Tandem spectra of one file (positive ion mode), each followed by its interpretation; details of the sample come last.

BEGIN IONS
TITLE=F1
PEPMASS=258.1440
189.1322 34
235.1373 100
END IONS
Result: Ion formula probably C11H20N3O4+. Another ion of the same compound would help confirm this. Much of the strong signal is not assigned to this ion.

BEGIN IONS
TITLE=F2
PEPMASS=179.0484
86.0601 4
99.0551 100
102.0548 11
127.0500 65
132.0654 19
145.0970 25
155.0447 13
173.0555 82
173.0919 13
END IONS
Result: Small ions: 132.0654 C5H10NO3+, 102.0548 C4H8NO2+, 99.0551 C4H7N2O+. No confident formula. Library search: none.

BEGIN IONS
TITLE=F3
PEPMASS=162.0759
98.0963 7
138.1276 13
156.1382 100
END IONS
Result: Ion formula probably C6H12NO4+. Much of the strong signal is not assigned to this ion.
